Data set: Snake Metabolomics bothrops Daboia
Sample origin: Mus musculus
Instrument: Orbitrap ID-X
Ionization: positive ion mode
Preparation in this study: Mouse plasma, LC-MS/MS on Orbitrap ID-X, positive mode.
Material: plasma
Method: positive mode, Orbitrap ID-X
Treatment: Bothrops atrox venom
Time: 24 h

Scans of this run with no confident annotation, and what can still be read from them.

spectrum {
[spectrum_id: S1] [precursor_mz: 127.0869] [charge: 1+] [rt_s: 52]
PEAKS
[127.0869,26] "C6H11N2O+ (precursor)"|[125.0139,2]|[118.0557,2]|[116.9664,9]
[109.0287,3]|[108.9140,2]|[99.0444,4]|[99.0035,4]
[97.0080,5]|[90.9035,7]|[84.0810,100] "C5H10N+ (HNCO lost)"|[81.0337,3]
[80.9453,3]|[72.0448,2]|[71.0494,3]|[67.0544,8] "C5H7+ (CH4N2O lost)"
[64.9355,2]|[60.0204,2]|[57.0701,7] "C4H9+ (C2H2N2O lost)"|[56.0497,31] "C3H6N+ (C3H5NO lost)"
[55.0181,4]|[54.9615,2]|[54.0341,3]|[53.0388,4] "C4H5+ (C2H6N2O lost)"
}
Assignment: Likely formula C6H10N2O ([M+H]+, ion C6H11N2O+).
Candidates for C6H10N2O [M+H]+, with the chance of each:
- C=CC1NC(=O)NC1C (in silico), p=0.14
- 4-ethyl-5,6-dihydro-1H-pyrimidin-2-one, CCC1=NC(=O)NCC1, p=0.10
- 5-ethyl-3,4-dihydro-1H-pyrimidin-2-one, CCC1=CNC(=O)NC1, p=0.06
- 5-ethyl-4-methyl-1,3-oxazol-2-amine, CCc1oc(N)nc1C, p=0.04
- 4-ethyl-5-methyl-1,3-oxazol-2-amine, CCc1nc(N)oc1C, p=0.04
- not listed, p=0.62

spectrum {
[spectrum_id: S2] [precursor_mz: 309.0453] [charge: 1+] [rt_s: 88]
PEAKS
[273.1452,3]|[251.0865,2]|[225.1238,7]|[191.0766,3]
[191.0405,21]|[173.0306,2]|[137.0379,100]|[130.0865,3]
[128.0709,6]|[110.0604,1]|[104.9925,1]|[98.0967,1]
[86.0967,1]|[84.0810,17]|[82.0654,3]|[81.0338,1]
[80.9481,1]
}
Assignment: Tentative formulas, best first: C14H14ClN2O2S+ (score 0.26, explains 81%). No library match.

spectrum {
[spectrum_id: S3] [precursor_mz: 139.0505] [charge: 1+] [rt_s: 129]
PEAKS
[139.0505,65] "C6H7N2O2+ (precursor)"|[121.0399,80] "C6H5N2O+ (H2O lost)"|[111.0234,2]|[108.9635,2]
[97.0400,5] "C4H5N2O+ (C2H2O lost)"|[97.0082,2]|[95.0607,25] "C5H7N2+ (CO2 lost)"|[94.9641,7]
[94.0416,2]|[93.9563,4]|[93.0576,100]|[93.0450,91] "C5H5N2+ (CH2O2 lost)"
[79.0214,5]|[76.9534,8]|[76.0310,32]|[75.9457,2]
[68.0497,8] "C4H6N+ (C2HNO2 lost)"|[66.0341,17] "C4H4N+ (C2H3NO2 lost)"|[65.0389,2]|[65.0225,1]
[63.9980,3]|[58.9428,10]|[57.9351,5]|[51.0106,2]
[50.9373,1]
}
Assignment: Tentatively Urocanic acid, O=C(O)C=Cc1cnc[nH]1 (C6H6N2O2, [M+H]+).
Candidates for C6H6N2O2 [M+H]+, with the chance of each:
- Urocanic acid, O=C(O)C=Cc1cnc[nH]1, p=0.59
- 2-(1H-pyrimidin-6-ylidene)acetic acid, O=C(O)C=C1C=CN=CN1, p=0.23
- not listed, p=0.18
